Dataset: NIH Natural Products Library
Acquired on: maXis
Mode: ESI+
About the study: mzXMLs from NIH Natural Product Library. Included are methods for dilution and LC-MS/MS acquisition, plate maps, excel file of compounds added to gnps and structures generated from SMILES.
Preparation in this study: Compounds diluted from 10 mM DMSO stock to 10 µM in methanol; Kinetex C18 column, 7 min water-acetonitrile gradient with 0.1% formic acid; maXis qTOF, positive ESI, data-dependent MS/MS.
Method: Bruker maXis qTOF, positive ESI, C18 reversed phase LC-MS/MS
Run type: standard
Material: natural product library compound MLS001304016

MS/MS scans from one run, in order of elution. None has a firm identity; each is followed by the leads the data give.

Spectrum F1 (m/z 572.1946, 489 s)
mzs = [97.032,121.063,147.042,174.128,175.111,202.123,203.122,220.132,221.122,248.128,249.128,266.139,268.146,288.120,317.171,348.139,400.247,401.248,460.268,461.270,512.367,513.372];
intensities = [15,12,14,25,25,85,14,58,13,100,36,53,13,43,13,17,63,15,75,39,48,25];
Ion formula probably C25H34NO14+. This scan alone may not settle the call.
Peak formulas, by exact mass: 121.063 C8H9O+; 174.128 C12H16N+; 175.111 C12H15O+; 202.123 C13H16NO+; 220.132 C13H18NO2+; 248.128 C14H18NO3+; 266.139 C14H20NO4+

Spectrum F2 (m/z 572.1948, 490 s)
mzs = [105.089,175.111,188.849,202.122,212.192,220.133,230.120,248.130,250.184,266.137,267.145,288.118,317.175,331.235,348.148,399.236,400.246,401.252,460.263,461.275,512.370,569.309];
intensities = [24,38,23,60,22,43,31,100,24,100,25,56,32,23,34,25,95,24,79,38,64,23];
Ion formula probably C25H34NO14+. This scan alone may not settle the call.
Peak formulas, by exact mass: 175.111 C12H15O+; 202.122 C13H16NO+; 220.133 C13H18NO2+; 230.120 C14H16NO2+; 248.130 C14H18NO3+; 250.184 C15H24NO2+; 267.145 C11H23O7+; 317.175 C19H25O4+

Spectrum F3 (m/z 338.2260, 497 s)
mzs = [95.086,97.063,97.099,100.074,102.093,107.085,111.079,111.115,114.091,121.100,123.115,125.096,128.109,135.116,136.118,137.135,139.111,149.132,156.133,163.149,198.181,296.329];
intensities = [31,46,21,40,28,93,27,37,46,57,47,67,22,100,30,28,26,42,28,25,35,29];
Low-mass fragments fit 163.149 C12H19+, 111.115 C8H15+, 95.086 C7H11+. Ranked ion formulas (unconfirmed): C18H32N3OS+ (score 0.15, explains 74%). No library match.

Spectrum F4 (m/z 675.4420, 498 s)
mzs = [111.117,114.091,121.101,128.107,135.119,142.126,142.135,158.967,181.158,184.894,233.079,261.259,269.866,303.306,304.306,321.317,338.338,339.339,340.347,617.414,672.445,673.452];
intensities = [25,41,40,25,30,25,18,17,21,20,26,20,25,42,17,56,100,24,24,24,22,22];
Low-mass fragments fit 135.119 C10H15+, 111.117 C8H15+. No confident formula. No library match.

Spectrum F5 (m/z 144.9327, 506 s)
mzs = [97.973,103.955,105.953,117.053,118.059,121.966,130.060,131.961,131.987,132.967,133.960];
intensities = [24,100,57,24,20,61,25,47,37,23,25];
Reads as inorganic or metal-containing ion.

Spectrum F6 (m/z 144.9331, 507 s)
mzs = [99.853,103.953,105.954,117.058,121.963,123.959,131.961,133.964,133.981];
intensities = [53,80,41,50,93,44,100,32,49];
Reads as inorganic or metal-containing ion.

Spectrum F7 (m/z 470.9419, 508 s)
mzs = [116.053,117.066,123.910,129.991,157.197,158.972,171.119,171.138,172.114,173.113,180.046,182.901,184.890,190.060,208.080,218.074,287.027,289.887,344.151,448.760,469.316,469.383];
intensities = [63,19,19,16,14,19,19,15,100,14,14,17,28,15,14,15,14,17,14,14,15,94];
Low-mass fragments fit 157.197 C11H25+. No confident formula. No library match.

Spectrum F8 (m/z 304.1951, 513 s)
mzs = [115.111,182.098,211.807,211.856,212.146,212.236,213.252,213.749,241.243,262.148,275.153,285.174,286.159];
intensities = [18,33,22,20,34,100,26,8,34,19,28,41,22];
Precursor loses C3H6 to 262.148. Ranked ion formulas (unconfirmed): C15H30NO3S+ (score 0.28, explains 59%). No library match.

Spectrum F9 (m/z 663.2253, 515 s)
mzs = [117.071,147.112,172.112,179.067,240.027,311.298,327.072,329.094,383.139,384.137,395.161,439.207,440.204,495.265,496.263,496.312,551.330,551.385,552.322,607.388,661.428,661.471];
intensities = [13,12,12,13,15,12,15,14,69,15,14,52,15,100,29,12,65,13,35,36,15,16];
Low-mass fragments fit 147.112 C6H15N2O2+. Ranked ion formulas (unconfirmed): C30H44BrN6O4S+ (score 0.17, explains 82%). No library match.

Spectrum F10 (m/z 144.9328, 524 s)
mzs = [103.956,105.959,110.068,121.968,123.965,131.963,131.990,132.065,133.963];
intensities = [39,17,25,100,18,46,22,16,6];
Reads as inorganic or metal-containing ion.

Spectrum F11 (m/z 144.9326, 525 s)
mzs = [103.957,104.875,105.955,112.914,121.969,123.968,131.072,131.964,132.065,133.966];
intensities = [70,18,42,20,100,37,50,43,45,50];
Reads as inorganic or metal-containing ion.

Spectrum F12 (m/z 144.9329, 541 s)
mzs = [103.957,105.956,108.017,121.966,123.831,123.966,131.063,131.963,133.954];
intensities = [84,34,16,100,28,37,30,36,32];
Reads as inorganic or metal-containing ion.

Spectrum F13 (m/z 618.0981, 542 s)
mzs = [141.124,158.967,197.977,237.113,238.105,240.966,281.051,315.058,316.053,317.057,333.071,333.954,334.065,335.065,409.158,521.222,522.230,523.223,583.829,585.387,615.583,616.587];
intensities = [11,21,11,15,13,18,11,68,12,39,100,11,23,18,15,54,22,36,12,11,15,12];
Ion formula probably C29H27Cl3N3O6+. This scan alone may not settle the call.
Ranked candidates for C29H26Cl3N3O6 [M+H]+: CC(C)(O)c1onc(-c2c(Cl)cccc2Cl)c1COc1ccc(C2(O)CCN(c3ccc(C(=O)O)cn3)C2)c(Cl)c1 (0.13); CC(C)(O)c1onc(-c2cccc(Cl)c2Cl)c1COc1ccc(C2(O)CCN(c3ccc(C(=O)O)cn3)C2)c(Cl)c1 (0.11); something else (0.76)
Peak formulas, by exact mass: 237.113 C13H17O4+; 238.105 C7H16N3O6+

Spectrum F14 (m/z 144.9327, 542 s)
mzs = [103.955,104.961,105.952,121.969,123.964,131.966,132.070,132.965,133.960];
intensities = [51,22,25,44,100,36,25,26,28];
Reads as inorganic or metal-containing ion.

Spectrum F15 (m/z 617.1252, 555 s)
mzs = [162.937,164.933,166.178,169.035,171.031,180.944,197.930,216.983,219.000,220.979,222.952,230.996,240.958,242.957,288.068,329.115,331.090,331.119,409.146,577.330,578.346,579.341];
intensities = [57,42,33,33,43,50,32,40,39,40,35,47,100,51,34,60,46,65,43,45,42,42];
No confident formula. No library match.

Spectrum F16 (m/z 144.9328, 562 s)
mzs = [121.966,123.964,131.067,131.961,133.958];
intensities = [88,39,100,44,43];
Reads as inorganic or metal-containing ion. This scan alone may not settle the call.
